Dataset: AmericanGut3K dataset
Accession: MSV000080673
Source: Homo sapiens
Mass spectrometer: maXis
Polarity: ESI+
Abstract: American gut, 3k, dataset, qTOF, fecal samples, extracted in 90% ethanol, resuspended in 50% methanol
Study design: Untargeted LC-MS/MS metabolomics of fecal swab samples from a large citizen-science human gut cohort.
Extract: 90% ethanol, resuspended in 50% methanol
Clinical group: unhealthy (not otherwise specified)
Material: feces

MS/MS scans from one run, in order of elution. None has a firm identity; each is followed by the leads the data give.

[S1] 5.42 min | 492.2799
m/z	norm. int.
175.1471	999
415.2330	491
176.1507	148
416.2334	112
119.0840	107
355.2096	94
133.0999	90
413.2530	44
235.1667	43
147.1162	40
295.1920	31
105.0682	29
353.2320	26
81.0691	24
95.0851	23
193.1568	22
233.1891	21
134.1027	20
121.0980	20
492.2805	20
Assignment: Likely formula C23H38O10 ([M+NH4]+, ion C23H42NO10+).
Peaks: 119.0840 C9H11+; 133.0999 C10H13+; 175.1471 C13H19+; 235.1667 C15H23O2+; 355.2096 C19H31O6+; 413.2530 C22H37O7+; 492.2805 C23H42NO10+ precursor
Ranked candidates for C23H38O10 [M+NH4]+: (4,6,7,9-tetraacetyloxy-5-propyldecan-2-yl) acetate, CCCC(C(CC(C)OC(C)=O)OC(C)=O)C(OC(C)=O)C(CC(C)OC(C)=O)OC(C)=O (9%); CCCC(CC(CC(CC(CC(C)OC(C)=O)OC(C)=O)OC(C)=O)OC(C)=O)OC(C)=O (in silico) (5%); other (86%)

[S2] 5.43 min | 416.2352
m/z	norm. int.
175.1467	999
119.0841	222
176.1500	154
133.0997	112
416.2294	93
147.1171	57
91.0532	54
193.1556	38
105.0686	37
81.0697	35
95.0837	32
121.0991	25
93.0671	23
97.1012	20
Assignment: [M+H]+ of C23H33N3O2S; best candidate, uncertain: Cc1cc(C(C)(C)C)cc(C)c1CN1CCN(c2ccc(S(N)(=O)=O)cc2)CC1.
Peaks: 91.0532 C7H7+; 119.0841 C9H11+; 133.0997 C10H13+; 175.1467 C13H19+; 416.2294 C23H34N3O2S+ precursor
Ranked candidates for C23H33N3O2S [M+H]+: Cc1cc(C(C)(C)C)cc(C)c1CN1CCN(c2ccc(S(N)(=O)=O)cc2)CC1 (53%); other (47%)

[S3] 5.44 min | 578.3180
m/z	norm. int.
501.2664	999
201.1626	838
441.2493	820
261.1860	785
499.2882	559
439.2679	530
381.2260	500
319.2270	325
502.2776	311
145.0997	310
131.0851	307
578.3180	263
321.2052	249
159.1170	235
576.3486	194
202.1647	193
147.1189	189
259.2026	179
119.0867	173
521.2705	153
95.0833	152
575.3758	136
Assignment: Best ion formula, uncertain: C27H48NO12+. A better scan would help confirm this.
Peaks: 131.0851 C10H11+; 145.0997 C11H13+; 201.1626 C15H21+; 259.2026 C18H27O+; 321.2052 C19H29O4+; 381.2260 C21H33O6+; 439.2679 C24H39O7+; 441.2493 C26H35NO5+•; 499.2882 C26H43O9+; 501.2664 C25H41O10+; 578.3180 C27H48NO12+ precursor

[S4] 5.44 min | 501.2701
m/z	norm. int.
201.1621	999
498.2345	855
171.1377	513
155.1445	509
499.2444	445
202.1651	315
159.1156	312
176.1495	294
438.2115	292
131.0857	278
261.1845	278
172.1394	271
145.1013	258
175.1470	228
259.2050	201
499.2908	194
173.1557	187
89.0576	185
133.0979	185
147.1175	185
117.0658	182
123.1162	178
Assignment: Best ion formula, uncertain: C25H41O10+. A better scan would help confirm this. Some main peaks are unassigned, so the spectrum may be mixed.

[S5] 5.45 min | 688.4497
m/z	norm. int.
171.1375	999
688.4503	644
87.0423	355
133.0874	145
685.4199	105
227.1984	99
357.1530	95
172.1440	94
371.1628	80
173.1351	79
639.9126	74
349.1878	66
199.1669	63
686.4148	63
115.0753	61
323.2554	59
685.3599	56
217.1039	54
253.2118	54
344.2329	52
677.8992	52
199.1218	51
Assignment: By mass alone: 171.1375 C10H19O2+, 115.0753 C6H11O2+.

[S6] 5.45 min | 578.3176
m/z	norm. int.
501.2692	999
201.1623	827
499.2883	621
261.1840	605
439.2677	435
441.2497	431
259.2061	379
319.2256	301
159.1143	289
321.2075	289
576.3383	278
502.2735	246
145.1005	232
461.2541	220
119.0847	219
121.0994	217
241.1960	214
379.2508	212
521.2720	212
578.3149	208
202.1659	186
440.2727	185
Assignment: Best ion formula, uncertain: C27H48NO12+. A better scan would help confirm this.
Peaks: 119.0847 C9H11+; 121.0994 C9H13+; 145.1005 C11H13+; 201.1623 C15H21+; 261.1840 C17H25O2+; 319.2256 C20H31O3+; 439.2677 C24H39O7+; 441.2497 C26H35NO5+•; 461.2541 C19H41O12+; 499.2883 C26H43O9+; 501.2692 C25H41O10+; 578.3149 C27H48NO12+ precursor

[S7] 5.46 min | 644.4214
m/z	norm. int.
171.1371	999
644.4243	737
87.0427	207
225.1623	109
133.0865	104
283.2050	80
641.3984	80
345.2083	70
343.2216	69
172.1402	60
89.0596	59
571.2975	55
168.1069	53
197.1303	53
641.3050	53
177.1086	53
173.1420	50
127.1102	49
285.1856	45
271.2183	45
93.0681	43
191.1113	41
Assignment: By mass alone: 89.0596 C4H9O2+, 87.0427 C4H7O2+.

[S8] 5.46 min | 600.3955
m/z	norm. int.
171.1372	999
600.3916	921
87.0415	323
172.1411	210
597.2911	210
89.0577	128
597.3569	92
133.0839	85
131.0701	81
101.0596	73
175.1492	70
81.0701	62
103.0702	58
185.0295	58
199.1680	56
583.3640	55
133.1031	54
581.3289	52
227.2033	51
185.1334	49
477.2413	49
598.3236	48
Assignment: Best ion formula, uncertain: C28H58NO12+.
Peaks: 81.0701 C6H9+; 101.0596 C5H9O2+; 131.0701 C6H11O3+; 171.1372 C10H19O2+; 199.1680 C12H23O2+; 583.3640 C28H55O12+; 600.3916 C28H58NO12+ precursor

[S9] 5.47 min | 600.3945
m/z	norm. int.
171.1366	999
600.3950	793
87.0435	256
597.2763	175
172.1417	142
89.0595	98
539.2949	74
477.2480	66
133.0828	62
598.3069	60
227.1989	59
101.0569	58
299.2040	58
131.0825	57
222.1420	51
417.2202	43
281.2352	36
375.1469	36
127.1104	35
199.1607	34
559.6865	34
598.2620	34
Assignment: Best ion formula, uncertain: C28H58NO12+.
Peaks: 87.0435 C4H7O2+; 89.0595 C4H9O2+; 171.1366 C10H19O2+; 227.1989 C14H27O2+; 600.3950 C28H58NO12+ precursor
Ranked candidates for C28H54O12 [M+NH4]+: CCCCCCCC(=O)OCCOCCOCCOCCOCCOCCOCCOCCOCCOC(C)=O (9%); CCCCCCCC(=O)OCCOCCOCCOCCOCCOCCOCCOCCOCCC(=O)OC (6%); CCCCC(CC)C(=O)OCCOCCOCCOCCOCCOCCOCCOCCOCCOC(C)=O (4%); other (81%)

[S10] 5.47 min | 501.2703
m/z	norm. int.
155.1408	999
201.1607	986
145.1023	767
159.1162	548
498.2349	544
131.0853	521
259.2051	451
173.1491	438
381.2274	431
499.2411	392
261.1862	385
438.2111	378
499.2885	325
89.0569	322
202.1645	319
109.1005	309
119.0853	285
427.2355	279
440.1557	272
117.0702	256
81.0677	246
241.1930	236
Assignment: Best ion formula, uncertain: C25H41O10+. A better scan would help confirm this.

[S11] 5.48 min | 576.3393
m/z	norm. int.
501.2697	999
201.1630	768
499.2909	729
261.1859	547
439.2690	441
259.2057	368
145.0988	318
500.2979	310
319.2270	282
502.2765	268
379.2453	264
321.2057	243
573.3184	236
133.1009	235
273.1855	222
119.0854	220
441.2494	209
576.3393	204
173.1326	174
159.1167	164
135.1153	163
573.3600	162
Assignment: By mass alone: 159.1167 C12H15+, 135.1153 C10H15+, 133.1009 C10H13+, 119.0854 C9H11+.

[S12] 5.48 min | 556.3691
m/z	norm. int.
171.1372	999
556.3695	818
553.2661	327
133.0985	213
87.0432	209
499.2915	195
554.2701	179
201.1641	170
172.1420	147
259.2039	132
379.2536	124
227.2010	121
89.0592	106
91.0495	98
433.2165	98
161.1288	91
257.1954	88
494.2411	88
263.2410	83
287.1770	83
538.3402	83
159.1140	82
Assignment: Best ion formula, uncertain: C26H54NO11+. A better scan would help confirm this.
Peaks: 87.0432 C4H7O2+; 89.0592 C4H9O2+; 171.1372 C10H19O2+; 259.2039 C18H27O+; 287.1770 C22H23+; 556.3695 C26H54NO11+ precursor

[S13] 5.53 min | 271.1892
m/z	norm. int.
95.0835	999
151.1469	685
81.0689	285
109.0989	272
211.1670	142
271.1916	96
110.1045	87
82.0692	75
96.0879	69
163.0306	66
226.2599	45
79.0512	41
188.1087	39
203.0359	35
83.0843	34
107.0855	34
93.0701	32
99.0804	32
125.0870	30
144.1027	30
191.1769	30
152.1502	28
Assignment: Composition C15H27O4+; not identified further. A better scan would help confirm this. Some main peaks are unassigned, so the spectrum may be mixed.

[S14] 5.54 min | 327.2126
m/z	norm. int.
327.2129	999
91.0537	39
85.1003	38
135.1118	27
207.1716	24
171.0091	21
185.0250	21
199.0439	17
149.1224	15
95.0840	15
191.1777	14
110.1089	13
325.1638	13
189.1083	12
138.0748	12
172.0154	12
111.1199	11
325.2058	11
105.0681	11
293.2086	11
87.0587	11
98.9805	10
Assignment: Best ion formula, uncertain: C16H32NaO5+. Another ion of the same compound would help confirm this.

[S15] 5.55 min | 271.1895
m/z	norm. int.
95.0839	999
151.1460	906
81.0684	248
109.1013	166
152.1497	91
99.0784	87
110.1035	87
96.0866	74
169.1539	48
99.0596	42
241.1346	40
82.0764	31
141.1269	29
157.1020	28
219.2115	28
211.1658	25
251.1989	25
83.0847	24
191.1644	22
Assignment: Likely formula C15H26O4 ([M+H]+, ion C15H27O4+). A better scan would help confirm this.
Peaks: 81.0684 C6H9+; 95.0839 C7H11+; 109.1013 C8H13+
